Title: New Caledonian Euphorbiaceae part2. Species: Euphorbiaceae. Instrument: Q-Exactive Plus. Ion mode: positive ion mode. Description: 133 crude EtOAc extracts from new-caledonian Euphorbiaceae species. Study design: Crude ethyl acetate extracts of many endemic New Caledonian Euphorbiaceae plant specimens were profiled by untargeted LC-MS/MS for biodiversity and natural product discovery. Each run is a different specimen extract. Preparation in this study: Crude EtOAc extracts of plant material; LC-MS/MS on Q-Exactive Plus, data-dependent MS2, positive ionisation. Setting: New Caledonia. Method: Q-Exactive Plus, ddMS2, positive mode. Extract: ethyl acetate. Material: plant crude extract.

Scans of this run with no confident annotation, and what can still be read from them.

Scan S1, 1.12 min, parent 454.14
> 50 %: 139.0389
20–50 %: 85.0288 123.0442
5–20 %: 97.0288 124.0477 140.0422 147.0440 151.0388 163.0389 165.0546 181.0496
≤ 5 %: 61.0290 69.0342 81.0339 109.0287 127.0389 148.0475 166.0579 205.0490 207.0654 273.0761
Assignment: By mass alone: 123.0442 C7H7O2+, 97.0288 C5H5O2+, 85.0288 C4H5O2+. No confident formula. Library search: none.

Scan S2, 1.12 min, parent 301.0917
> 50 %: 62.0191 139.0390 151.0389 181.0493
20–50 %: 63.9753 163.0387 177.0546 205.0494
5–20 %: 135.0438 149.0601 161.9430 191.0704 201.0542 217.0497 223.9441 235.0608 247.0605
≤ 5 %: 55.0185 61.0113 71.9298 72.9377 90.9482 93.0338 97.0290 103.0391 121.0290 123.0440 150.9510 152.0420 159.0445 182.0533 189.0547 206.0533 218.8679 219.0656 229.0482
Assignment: No confident formula. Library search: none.

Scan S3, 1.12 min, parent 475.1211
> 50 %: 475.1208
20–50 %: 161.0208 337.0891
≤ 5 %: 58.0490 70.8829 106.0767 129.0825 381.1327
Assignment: No confident formula. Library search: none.

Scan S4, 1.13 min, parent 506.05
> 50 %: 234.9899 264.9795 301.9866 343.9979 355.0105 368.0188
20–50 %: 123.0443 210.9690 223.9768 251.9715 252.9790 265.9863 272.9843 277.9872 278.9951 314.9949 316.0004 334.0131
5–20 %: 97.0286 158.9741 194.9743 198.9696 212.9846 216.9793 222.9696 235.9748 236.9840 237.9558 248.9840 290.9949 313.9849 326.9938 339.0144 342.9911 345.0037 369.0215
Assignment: By mass alone: 123.0443 C7H7O2+, 97.0286 C5H5O2+. No confident formula. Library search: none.

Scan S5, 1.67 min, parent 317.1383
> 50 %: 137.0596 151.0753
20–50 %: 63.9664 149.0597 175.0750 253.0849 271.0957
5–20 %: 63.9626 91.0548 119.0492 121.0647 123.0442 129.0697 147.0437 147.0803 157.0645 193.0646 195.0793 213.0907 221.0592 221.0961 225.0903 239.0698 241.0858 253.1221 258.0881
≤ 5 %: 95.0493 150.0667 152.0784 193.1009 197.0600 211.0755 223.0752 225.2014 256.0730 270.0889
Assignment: By mass alone: 129.0697 C10H9+, 123.0442 C7H7O2+, 91.0548 C7H7+. No confident formula. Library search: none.

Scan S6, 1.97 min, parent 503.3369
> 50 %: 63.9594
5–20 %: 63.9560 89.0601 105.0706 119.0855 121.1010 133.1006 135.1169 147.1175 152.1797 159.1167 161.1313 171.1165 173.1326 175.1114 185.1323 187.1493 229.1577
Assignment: By mass alone: 171.1165 C13H15+, 119.0855 C9H11+, 105.0706 C8H9+, 89.0601 C4H9O2+. No confident formula. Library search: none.

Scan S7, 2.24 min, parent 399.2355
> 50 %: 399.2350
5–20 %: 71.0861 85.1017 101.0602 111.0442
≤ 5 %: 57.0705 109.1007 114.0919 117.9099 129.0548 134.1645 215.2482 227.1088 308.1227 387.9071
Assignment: By mass alone: 129.0548 C6H9O3+, 111.0442 C6H7O2+, 101.0602 C5H9O2+, 85.1017 C6H13+, 71.0861 C5H11+. No confident formula. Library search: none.

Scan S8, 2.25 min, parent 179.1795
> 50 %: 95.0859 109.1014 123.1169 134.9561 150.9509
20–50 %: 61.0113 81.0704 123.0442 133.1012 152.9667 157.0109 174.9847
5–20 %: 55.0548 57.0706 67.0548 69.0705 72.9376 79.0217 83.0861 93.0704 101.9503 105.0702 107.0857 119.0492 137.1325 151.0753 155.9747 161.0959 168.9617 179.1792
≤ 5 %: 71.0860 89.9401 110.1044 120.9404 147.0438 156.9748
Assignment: By mass alone: 137.1325 C10H17+, 109.1014 C8H13+, 95.0859 C7H11+, 81.0704 C6H9+, 67.0548 C5H7+. No confident formula. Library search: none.

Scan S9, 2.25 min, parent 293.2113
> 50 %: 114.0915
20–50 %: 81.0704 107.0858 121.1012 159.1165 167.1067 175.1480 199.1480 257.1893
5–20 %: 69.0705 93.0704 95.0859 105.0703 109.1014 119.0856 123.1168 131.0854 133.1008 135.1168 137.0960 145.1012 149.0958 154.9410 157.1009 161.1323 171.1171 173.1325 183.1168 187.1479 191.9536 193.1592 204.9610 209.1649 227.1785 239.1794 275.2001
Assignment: By mass alone: 119.0856 C9H11+, 114.0915 C6H12NO+, 107.0858 C8H11+, 95.0859 C7H11+, 81.0704 C6H9+. No confident formula. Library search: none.

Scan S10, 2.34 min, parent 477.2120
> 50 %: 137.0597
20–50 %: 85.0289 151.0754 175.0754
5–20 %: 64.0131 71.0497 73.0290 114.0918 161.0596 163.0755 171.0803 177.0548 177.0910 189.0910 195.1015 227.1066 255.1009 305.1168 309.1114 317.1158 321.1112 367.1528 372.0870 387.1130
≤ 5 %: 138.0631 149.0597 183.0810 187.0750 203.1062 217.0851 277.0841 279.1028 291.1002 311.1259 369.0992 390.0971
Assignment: By mass alone: 114.0918 C6H12NO+, 85.0289 C4H5O2+, 73.0290 C3H5O2+, 71.0497 C4H7O+. No confident formula. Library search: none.

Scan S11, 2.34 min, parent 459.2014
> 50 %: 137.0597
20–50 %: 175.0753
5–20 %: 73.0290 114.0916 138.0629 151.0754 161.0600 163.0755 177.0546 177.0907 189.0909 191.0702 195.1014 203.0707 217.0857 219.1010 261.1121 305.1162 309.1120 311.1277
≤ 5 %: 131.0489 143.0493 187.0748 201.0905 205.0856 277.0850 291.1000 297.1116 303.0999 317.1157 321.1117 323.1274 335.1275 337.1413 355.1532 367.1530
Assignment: By mass alone: 114.0916 C6H12NO+, 73.0290 C3H5O2+. No confident formula. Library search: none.

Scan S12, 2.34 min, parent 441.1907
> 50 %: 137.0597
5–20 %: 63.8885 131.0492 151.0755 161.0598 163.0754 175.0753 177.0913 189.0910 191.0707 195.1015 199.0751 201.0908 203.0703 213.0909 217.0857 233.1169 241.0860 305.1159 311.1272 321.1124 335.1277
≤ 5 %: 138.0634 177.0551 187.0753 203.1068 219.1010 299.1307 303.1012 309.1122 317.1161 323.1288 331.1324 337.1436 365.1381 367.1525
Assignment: No confident formula. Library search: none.

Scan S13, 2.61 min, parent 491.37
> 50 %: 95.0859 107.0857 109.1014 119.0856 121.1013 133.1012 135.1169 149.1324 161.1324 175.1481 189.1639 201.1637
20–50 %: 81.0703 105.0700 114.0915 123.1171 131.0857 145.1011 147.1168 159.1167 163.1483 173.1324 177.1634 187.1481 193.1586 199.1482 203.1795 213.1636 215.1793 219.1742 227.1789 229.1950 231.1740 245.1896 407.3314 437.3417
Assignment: By mass alone: 119.0856 C9H11+, 114.0915 C6H12NO+, 109.1014 C8H13+, 107.0857 C8H11+, 95.0859 C7H11+. No confident formula. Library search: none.

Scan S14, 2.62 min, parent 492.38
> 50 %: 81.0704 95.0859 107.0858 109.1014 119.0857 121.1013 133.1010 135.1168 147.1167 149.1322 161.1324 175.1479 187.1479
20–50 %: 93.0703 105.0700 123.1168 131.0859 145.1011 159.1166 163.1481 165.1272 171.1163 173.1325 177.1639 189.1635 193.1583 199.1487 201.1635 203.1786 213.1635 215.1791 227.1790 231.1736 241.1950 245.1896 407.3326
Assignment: By mass alone: 119.0857 C9H11+, 109.1014 C8H13+, 107.0858 C8H11+, 95.0859 C7H11+, 81.0704 C6H9+. No confident formula. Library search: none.

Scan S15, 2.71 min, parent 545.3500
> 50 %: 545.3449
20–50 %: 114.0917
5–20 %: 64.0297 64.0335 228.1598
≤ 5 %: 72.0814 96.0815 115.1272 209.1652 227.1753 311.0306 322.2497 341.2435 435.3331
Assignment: By mass alone: 114.0917 C6H12NO+, 96.0815 C6H10N+. No confident formula. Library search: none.
